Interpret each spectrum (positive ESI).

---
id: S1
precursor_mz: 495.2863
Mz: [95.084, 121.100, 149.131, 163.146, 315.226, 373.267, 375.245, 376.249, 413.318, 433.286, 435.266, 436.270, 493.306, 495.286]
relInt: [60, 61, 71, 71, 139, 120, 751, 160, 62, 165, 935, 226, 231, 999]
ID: Ion C25H44NaO8+, likely [M+Na]+ of C25H44O8; structure open. RT 8.0 min.

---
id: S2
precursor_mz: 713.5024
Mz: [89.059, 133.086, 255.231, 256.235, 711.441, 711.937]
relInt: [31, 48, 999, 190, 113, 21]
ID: [M+H]+ of C36H72O13; probably CCCCCCCCCCCCCC(=O)OCCOCCOCCOCCOCCOCCOCCOCCOCCOCCOCCO or a near isomer. (p = 0.71). RT 8.2 min.
Structure candidates for C36H72O13 [M+H]+, most likely first: CCCCCCCCCCCCCC(=O)OCCOCCOCCOCCOCCOCCOCCOCCOCCOCCOCCO (71%); none of these (29%)
Peaks: 255.231 C16H31O2+; 133.086 C6H13O3+

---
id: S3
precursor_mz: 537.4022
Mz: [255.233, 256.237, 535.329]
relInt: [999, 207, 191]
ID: Tentatively CCCCCCCCCCCCCC(=O)OCCOCCOCCOCCOCCOCCOCCO or a related isomer (C28H56O9, [M+H]+). Class: Fatty Acyls. (p = 0.68). RT 8.3 min.
Structure candidates for C28H56O9 [M+H]+, most likely first: CCCCCCCCCCCCCC(=O)OCCOCCOCCOCCOCCOCCOCCO (68%); none of these (32%)
Peaks: 255.233 C16H31O2+

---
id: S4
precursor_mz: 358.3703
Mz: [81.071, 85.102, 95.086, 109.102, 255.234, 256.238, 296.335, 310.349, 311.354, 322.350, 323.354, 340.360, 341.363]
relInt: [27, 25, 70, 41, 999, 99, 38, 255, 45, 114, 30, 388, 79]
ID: Composition C22H48NO2+; not identified further. This scan alone may not settle the call. Some main peaks are unassigned, so the spectrum may be mixed. RT 8.3 min.

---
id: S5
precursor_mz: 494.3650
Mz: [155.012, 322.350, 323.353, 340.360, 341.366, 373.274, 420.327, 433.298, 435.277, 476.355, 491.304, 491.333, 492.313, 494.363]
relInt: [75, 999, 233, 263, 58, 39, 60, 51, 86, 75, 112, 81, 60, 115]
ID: A weak lead: LPE O-20:1, C25H52NO6P, [M+H]+. This scan alone may not settle the call. (p = 0.56). RT 8.4 min.
Peaks: 494.363 C25H53NO6P+ (precursor); 340.360 C22H46NO+; 322.350 C22H44N+

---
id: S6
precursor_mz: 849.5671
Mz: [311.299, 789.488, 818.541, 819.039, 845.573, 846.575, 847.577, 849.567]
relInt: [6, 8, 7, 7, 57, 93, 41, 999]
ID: Best ion formula, uncertain: C42H84NNaO12P+. The selected precursor is its M+1 isotope peak. RT 9.3 min.

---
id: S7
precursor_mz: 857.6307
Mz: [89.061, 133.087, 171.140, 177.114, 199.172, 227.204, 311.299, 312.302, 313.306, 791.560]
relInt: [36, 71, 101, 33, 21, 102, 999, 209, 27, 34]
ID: Ion C44H89O15+, likely [M+H]+ of C44H88O15; structure open. Some main peaks are unassigned, so the spectrum may be mixed. RT 9.4 min.

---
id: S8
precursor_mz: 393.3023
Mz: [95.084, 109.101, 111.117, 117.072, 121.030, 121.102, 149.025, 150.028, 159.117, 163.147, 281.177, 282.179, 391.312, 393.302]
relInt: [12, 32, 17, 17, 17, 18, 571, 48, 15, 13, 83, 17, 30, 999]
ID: Ion C22H42NaO4+, likely [M+Na]+ of C22H42O4; structure open. RT 9.8 min.

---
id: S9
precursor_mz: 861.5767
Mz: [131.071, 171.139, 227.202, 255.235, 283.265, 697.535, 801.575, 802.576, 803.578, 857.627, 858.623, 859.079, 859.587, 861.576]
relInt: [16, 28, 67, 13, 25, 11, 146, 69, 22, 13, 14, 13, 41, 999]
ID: Best ion formula, uncertain: C44H86KO13+. Another ion of the same compound would help confirm this. RT 10.4 min.

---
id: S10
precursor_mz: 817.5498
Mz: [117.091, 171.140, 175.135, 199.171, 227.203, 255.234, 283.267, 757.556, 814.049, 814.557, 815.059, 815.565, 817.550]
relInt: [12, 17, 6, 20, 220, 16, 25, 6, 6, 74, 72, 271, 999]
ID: Best ion formula, uncertain: C42H82KO12+. Another ion of the same compound would help confirm this. RT 10.5 min.

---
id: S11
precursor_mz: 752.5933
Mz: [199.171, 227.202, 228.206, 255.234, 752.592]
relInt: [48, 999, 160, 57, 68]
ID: Tentatively CCCCCCCCCCCC(=O)OCCOCCOCCOCCOCCOCCOCCOCCOC(=O)CCCCCCCCCCC or a related isomer (C40H78O11, [M+NH4]+). (p = 0.68). RT 10.5 min.
Structure candidates for C40H78O11 [M+NH4]+, most likely first: CCCCCCCCCCCC(=O)OCCOCCOCCOCCOCCOCCOCCOCCOC(=O)CCCCCCCCCCC (68%); none of these (32%)
Peaks: 752.592 C40H82NO11+ (precursor); 255.234 C16H31O2+; 227.202 C14H27O2+; 199.171 C12H23O2+

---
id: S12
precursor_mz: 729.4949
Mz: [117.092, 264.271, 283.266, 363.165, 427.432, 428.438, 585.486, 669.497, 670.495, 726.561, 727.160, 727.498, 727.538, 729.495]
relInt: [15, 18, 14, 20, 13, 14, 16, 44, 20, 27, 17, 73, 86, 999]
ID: Best ion formula, uncertain: C38H74KO10+. Another ion of the same compound would help confirm this. RT 10.6 min.

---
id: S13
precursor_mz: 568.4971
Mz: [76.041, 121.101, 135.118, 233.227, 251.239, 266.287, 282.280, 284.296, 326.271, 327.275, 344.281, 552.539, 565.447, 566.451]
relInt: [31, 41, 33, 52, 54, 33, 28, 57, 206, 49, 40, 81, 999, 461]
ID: Composition C34H66NO5+; not identified further. Some main peaks are unassigned, so the spectrum may be mixed. RT 11.3 min.

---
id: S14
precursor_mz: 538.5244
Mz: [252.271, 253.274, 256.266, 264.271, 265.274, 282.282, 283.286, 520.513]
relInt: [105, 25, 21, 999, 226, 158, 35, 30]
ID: Probably Cer 34:1;O2, C34H67NO3, as [M+H]+. This scan alone may not settle the call. (p = 0.70). RT 11.4 min.
Peaks: 264.271 C18H34N+; 252.271 C17H34N+

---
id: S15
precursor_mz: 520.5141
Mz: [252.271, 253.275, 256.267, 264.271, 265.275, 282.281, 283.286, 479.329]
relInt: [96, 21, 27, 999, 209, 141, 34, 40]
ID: Probably Cer 34:1;O2, C34H67NO3, as [M+H-H2O]+. (p = 0.72). RT 11.4 min.
Peaks: 282.281 C18H36NO+; 264.271 C18H34N+; 252.271 C17H34N+

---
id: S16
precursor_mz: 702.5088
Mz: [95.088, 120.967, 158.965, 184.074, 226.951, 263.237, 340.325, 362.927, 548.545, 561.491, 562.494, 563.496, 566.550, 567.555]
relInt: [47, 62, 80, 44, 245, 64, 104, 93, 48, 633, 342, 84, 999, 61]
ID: Best ion formula, uncertain: C38H73NO8P+. RT 13.2 min.
Peaks: 566.550 C36H72NO3+; 562.494 C32H69NO4P+; 561.491 C36H65O4+; 263.237 C18H31O+; 120.967 C2H2O4P+

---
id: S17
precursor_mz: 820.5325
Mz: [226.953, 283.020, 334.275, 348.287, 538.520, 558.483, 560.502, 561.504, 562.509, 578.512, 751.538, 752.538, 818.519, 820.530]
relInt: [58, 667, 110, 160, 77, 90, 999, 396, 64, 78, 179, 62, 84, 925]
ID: Ion C40H80NNaO12P+, likely [M+Na]+ of C40H80NO12P; structure open. Class: Sphingolipids. (p = 0.84). RT 13.2 min.
Peaks: 820.530 C40H80NNaO12P+ (precursor); 538.520 C34H68NO3+

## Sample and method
Species: Homo sapiens
Acquired on: maXis
Study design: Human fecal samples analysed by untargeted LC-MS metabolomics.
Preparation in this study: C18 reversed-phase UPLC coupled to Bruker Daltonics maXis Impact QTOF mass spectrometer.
Method: C18 reversed-phase UPLC, Bruker maXis Impact QTOF
Material: feces
Data set: ONR - Human- QTOF
